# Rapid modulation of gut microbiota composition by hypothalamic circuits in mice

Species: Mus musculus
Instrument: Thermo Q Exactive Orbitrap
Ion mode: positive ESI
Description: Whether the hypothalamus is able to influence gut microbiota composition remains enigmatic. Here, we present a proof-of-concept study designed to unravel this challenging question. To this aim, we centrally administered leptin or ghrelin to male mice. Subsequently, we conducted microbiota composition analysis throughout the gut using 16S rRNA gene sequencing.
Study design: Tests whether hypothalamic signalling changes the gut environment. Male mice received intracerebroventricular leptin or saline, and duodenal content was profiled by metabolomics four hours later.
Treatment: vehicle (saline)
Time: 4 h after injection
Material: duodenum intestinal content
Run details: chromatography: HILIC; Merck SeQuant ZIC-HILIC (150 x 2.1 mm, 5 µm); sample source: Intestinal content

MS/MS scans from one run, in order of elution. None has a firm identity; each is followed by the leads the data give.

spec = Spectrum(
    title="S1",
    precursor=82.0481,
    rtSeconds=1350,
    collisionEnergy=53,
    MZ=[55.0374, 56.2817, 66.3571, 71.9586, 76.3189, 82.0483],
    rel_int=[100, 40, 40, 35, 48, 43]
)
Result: Ion formula C4H5N2+; adduct and structure open. The selected precursor is its M+1 isotope peak.

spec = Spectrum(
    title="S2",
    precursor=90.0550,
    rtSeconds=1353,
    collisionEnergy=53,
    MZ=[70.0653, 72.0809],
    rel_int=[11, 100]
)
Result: Ion formula C3H8NO2+; adduct and structure open. Much of the strong signal is not assigned to this ion. The spectrum may be mixed.

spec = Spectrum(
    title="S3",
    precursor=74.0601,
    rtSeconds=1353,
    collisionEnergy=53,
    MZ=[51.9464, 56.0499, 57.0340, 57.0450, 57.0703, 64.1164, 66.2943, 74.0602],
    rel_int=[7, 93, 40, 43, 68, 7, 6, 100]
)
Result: Ion C3H8NO+, likely [M+H]+ of C3H7NO; structure open. This scan alone may not settle the call. Confidence 0.90. The spectrum may be mixed.
Peak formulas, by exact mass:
- 74.0602 = C3H8NO+ (precursor)
- 57.0340 = C3H5O+ (loss of NH3)
- 56.0499 = C3H6N+ (loss of H2O)
Ranked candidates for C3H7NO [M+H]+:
- Dimethylformamide, CN(C)C=O 23%
- N-Methylacetamide, CNC(C)=O 6%
- Aminoacetone, CC(=O)CN 6%
- Acetone oxime, CC(C)=NO 5%
- Oxazolidine, C1COCN1 4%
- something else 56%

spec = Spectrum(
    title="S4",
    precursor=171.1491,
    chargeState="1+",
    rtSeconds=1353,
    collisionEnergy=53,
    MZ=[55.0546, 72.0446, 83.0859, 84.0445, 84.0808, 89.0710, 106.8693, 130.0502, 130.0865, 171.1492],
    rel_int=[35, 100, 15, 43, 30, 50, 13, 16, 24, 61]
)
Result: [M+H]+ of C9H18N2O; best candidate, uncertain: 3-Cyclohexyl-1,1-dimethylurea, CN(C)C(=O)NC1CCCCC1. Confidence 0.61.
Peak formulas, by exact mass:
- 171.1492 = C9H19N2O+ (precursor)
- 89.0710 = C3H9N2O+ (loss of C6H10)
- 84.0808 = C5H10N+ (loss of C4H9NO)
- 84.0445 = C4H6NO+ (loss of C5H13N)
- 83.0859 = C6H11+ (loss of C3H8N2O)
- 72.0446 = C3H6NO+ (loss of C6H13N)
- 55.0546 = C4H7+ (loss of C5H12N2O)
Ranked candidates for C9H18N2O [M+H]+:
- 3-Cyclohexyl-1,1-dimethylurea, CN(C)C(=O)NC1CCCCC1 61%
- N,N,4,4,6-pentamethyl-5,6-dihydro-1,3-oxazin-2-amine, CC1CC(C)(C)N=C(N(C)C)O1 10%
- something else 29%

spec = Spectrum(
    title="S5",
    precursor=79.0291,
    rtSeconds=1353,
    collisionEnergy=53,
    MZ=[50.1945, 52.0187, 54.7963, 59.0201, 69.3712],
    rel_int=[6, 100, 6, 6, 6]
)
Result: Ion C4H3N2+, likely [M+H]+ of C4H2N2; structure open. This scan alone may not settle the call. Confidence 0.90.
Peak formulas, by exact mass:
- 52.0187 = C3H2N+ (loss of HCN)
Ranked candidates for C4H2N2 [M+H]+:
- fumaronitrile, N#CC=CC#N 36%
- something else 64%

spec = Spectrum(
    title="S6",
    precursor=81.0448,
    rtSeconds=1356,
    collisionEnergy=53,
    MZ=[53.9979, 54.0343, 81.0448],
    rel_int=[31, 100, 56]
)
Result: Ion C4H5N2+, likely [M+H]+ of C4H4N2; structure open. Confidence 0.88.
Peak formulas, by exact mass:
- 81.0448 = C4H5N2+ (precursor)
- 54.0343 = C3H4N+ (loss of HCN)
Ranked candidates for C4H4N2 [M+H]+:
- Pyrimidine, c1cncnc1 29%
- Pyridazine, c1ccnnc1 7%
- Pyrazine, c1cnccn1 7%
- something else 57%

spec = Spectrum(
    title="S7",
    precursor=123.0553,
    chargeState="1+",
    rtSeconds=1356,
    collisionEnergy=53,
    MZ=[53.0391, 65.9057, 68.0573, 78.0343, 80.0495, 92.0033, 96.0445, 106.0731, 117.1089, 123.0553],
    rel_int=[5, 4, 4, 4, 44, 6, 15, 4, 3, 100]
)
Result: [M+H]+ of C6H6N2O; best candidate, uncertain: Nicotinamide, NC(=O)c1cccnc1. Likely class: Pyridines and derivatives. Confidence 0.62.
Peak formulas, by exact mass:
- 123.0553 = C6H7N2O+ (precursor)
- 96.0445 = C5H6NO+ (loss of HCN)
- 80.0495 = C5H6N+ (loss of HNCO)
- 78.0343 = C5H4N+ (loss of CH3NO)
- 53.0391 = C4H5+ (loss of C2H2N2O)
Ranked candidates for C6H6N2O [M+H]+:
- Nicotinamide, NC(=O)c1cccnc1 62%
- something else 38%

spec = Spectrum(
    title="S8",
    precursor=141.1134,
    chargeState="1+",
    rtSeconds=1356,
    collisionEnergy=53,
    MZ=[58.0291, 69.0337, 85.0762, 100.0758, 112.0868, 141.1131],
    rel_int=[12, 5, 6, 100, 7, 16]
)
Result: Ion formula C6H13N4+; adduct and structure open.

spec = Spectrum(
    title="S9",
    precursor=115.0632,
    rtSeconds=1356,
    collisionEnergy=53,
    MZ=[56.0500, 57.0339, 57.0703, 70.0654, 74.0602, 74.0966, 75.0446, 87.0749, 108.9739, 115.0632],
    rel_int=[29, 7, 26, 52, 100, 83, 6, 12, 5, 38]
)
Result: By mass alone: 74.0602 C3H8NO+, 70.0654 C4H8N+, 57.0703 C4H9+, 57.0339 C3H5O+, 56.0500 C3H6N+. Commonly read as 70.0654 (proline immonium), though other structures fit. The spectrum may be mixed.

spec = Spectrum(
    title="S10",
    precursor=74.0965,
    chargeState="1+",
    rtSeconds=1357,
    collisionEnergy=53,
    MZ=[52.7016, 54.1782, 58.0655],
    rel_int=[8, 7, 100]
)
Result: Ion C4H12N+, likely [M+H]+ of C4H11N; structure open. Likely class: Organonitrogen compounds. This scan alone may not settle the call. Confidence 0.79.
Peak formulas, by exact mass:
- 58.0655 = C3H8N+ (loss of CH4)
Ranked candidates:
- N-methylpropylamine, CCCNC as [M+H]+ 12%
- Diethylamine, CCNCC as [M+H]+ 6%
- N-Butylamine, CCCCN as [M+H]+ 6%
- Tetramethylammonium, C[N+](C)(C)C as [M]+ 4%
- something else 72%

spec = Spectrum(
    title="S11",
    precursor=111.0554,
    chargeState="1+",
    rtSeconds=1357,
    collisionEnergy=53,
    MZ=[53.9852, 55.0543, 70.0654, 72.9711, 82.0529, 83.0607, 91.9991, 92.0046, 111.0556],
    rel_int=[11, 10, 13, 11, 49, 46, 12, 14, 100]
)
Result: Ion C5H7N2O+, likely [M+H]+ of C5H6N2O; structure open. This scan alone may not settle the call. Confidence 0.93.
Peak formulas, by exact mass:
- 111.0556 = C5H7N2O+ (precursor)
- 83.0607 = C4H7N2+ (loss of CO)
- 55.0543 = C4H7+ (loss of CN2O)
Ranked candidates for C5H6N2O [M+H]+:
- Imidazole-4-acetaldehyde, O=CCc1c[nH]cn1 44%
- 2-(1H-imidazol-2-yl)ethenol, OC=Cc1ncc[nH]1 7%
- 1,2-dihydropyrazine-2-carbaldehyde, O=CC1C=NC=CN1 4%
- something else 45%

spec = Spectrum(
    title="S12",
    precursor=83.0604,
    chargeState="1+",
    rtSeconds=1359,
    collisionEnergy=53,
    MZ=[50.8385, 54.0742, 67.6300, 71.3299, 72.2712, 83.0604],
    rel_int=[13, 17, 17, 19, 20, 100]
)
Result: Best ion formula, uncertain: C4H7N2+. This scan alone may not settle the call.

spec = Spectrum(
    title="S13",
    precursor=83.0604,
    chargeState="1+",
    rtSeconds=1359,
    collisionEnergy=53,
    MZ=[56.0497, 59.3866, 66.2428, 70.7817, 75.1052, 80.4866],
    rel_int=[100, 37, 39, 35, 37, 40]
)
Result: Ion formula C4H7N2+; adduct and structure open. This scan alone may not settle the call. Much of the strong signal is not assigned to this ion.

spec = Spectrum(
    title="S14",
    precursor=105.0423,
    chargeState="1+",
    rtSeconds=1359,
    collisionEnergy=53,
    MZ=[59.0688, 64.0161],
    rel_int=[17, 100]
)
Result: Best ion formula, uncertain: C4H6N2Na+. Confidence 0.65.
Peak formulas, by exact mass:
- 64.0161 = C2H3NNa+ (loss of C2H3N)

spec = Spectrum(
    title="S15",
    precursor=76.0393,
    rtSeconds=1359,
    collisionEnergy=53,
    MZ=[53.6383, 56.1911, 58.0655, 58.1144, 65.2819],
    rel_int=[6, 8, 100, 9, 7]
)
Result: Ion formula C2H6NO2+; adduct and structure open. This scan alone may not settle the call. Much of the strong signal is not assigned to this ion.

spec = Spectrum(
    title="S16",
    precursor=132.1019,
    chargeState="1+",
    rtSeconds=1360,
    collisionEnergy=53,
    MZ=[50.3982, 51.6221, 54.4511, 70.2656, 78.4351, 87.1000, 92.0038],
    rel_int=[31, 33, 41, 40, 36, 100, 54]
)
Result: Ion formula C6H14NO2+; adduct and structure open. This scan alone may not settle the call. Much of the strong signal is not assigned to this ion.

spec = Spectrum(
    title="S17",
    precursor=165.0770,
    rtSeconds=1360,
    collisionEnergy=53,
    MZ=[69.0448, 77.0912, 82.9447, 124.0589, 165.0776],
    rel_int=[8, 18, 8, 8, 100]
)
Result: Ion formula C7H9N4O+; adduct and structure open. This scan alone may not settle the call.

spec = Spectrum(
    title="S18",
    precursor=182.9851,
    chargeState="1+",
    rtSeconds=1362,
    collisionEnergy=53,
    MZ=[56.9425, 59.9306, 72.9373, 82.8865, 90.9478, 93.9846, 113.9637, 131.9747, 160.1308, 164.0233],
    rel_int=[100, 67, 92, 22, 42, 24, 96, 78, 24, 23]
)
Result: Likely inorganic or metal-containing ion. Confidence 0.80.

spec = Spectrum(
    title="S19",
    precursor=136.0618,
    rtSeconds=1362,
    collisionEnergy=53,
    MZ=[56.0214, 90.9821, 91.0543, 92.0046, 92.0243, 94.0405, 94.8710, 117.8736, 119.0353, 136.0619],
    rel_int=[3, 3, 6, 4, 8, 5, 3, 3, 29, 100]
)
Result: Ion formula C5H6N5+; adduct and structure open. Likely class: Imidazopyrimidines. This scan alone may not settle the call. Confidence 0.98.
Peak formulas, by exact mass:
- 136.0619 = C5H6N5+ (precursor)
- 119.0353 = C5H3N4+ (loss of NH3)
- 94.0405 = C4H4N3+ (loss of CH2N2)
- 92.0243 = C4H2N3+ (loss of CH4N2)

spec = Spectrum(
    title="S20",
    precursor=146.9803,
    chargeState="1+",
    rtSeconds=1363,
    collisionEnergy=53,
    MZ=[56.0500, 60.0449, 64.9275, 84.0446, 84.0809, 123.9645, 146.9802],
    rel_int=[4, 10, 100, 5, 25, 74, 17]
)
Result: Likely inorganic or metal-containing ion. Confidence 0.80.

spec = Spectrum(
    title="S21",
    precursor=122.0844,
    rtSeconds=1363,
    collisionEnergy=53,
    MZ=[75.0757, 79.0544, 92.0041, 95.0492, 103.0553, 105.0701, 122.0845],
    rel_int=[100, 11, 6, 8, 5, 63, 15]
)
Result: By mass alone: 79.0544 C6H7+. The spectrum may be mixed.

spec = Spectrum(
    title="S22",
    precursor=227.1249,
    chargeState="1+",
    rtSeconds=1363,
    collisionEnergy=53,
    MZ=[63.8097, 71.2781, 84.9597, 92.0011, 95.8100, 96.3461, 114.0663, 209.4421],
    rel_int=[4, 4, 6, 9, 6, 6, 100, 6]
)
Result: Ion formula C8H15N6O2+; adduct and structure open. Confidence 0.98.
Peak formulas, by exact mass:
- 114.0663 = C4H8N3O+ (loss of C4H7N3O)

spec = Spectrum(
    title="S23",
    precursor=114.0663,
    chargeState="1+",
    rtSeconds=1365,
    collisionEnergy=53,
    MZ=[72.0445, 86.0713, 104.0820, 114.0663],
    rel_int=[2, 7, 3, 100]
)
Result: [M+H]+ of C4H7N3O; probably Creatinine, CN1CC(=O)NC1=N or a near isomer. Confidence 0.71.
Peak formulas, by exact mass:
- 114.0663 = C4H8N3O+ (precursor)
- 86.0713 = C3H8N3+ (loss of CO)
- 72.0445 = C3H6NO+ (loss of CH2N2)
Ranked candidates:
- Creatinine, CN1CC(=O)NC1=N as [M+H]+ 36%
- Creatine, CN(CC(=O)O)C(=N)N as [M+H-H2O]+ 5%
- something else 59%

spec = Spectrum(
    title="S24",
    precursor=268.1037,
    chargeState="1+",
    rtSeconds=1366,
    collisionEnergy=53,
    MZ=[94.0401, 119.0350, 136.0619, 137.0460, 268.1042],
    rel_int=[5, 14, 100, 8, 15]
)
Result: [M+H]+ of C10H13N5O4, probably Adenosine, Nc1ncnc2c1ncn2C1OC(CO)C(O)C1O. Likely class: Purine nucleosides. Confidence 0.84.
Peak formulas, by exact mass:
- 268.1042 = C10H14N5O4+ (precursor)
- 137.0460 = C5H5N4O+ (loss of C5H9NO3)
- 136.0619 = C5H6N5+ protonated adenine
- 94.0401 = C4H4N3+ (loss of C6H10N2O4)
Ranked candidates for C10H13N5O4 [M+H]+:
- Adenosine, Nc1ncnc2c1ncn2C1OC(CO)C(O)C1O 84%
- something else 16%

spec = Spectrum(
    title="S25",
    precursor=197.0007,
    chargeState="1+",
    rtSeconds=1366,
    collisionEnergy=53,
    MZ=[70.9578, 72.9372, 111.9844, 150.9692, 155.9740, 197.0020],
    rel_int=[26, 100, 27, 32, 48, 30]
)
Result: Likely inorganic or metal-containing ion. Confidence 0.65.

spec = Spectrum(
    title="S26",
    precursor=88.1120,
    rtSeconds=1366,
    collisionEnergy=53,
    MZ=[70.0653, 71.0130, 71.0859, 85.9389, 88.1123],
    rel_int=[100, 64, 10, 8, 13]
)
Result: Ion formula C5H14N+; adduct and structure open. The spectrum may be mixed.

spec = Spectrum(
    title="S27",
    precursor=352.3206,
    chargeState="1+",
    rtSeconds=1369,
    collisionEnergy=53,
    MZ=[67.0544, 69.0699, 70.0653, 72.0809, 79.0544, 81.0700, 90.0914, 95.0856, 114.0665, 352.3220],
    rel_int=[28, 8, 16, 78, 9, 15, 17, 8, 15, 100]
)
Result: [M+H]+ of C22H41NO2; a weak lead is 2-(dimethylamino)ethyl (9Z,12Z)-octadeca-9,12-dienoate, CCCCCC=CCC=CCCCCCCCC(=O)OCCN(C)C or something close to it. Likely class: Fatty Acyls. Confidence 0.55.
Peak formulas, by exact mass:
- 352.3220 = C22H42NO2+ (precursor)
- 95.0856 = C7H11+
- 90.0914 = C4H12NO+
- 81.0700 = C6H9+
- 79.0544 = C6H7+
- 72.0809 = C4H10N+
- 70.0653 = C4H8N+
- 69.0699 = C5H9+
- 67.0544 = C5H7+
Ranked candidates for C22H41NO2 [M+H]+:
- 2-(dimethylamino)ethyl (9Z,12Z)-octadeca-9,12-dienoate, CCCCCC=CCC=CCCCCCCCC(=O)OCCN(C)C 55%
- N-(1-hydroxybutan-2-yl)octadeca-9,12-dienamide, CCCCCC=CCC=CCCCCCCCC(=O)NC(CC)CO 5%
- something else 40%

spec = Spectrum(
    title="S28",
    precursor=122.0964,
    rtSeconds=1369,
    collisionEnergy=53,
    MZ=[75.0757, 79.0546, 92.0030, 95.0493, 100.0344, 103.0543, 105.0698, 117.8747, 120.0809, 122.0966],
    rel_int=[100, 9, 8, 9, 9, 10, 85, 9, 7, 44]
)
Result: Ion formula C8H12N+; adduct and structure open. The spectrum may be mixed.

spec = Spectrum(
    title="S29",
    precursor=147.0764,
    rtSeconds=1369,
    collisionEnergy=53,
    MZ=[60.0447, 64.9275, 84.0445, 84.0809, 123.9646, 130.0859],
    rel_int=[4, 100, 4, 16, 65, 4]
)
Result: Ion formula C5H11N2O3+; adduct and structure open. Much of the strong signal is not assigned to this ion. The spectrum may be mixed.

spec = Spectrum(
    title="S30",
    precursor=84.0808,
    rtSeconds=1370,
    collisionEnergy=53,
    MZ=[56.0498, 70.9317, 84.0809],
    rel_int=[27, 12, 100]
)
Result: Ion formula C5H10N+; adduct and structure open. This scan alone may not settle the call. Confidence 0.98. The spectrum may be mixed.
Peak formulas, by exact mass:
- 84.0809 = C5H10N+ (precursor)
- 56.0498 = C3H6N+ (loss of C2H4)
Ranked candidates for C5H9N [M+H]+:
- 2-Methylbutyronitrile, CCC(C)C#N 7%
- 1-methyl-1-azaspiro[2.2]pentane, CN1CC12CC2 3%
- N-ethylcyclopropen-1-amine, CCNC1=CC1 3%
- something else 87%

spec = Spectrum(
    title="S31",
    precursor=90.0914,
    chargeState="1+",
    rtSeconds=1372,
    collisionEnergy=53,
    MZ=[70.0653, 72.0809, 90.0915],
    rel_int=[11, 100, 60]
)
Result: [M+H]+ of C4H11NO, probably Dimethylethanolamine, CN(C)CCO. Likely class: Organonitrogen compounds. Confidence 0.77.
Peak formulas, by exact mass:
- 90.0915 = C4H12NO+ (precursor)
- 72.0809 = C4H10N+ (loss of H2O)
Ranked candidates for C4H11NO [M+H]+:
- Dimethylethanolamine, CN(C)CCO 77%
- something else 23%

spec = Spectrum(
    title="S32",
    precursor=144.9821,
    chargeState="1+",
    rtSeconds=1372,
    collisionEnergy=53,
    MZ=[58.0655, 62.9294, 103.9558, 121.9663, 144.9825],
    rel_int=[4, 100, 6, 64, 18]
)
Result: Likely inorganic or metal-containing ion. Confidence 0.80.

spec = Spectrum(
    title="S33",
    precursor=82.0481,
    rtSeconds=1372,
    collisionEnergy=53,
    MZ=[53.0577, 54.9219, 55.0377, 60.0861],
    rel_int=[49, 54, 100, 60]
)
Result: Ion formula C4H5N2+; adduct and structure open. The selected precursor is its M+1 isotope peak.

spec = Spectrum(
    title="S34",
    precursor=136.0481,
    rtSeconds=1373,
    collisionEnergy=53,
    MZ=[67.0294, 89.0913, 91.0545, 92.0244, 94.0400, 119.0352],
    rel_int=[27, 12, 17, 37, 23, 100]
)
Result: Ion formula C4H7N3NaO+; adduct and structure open. Another ion of the same compound would help confirm this. The spectrum may be mixed.
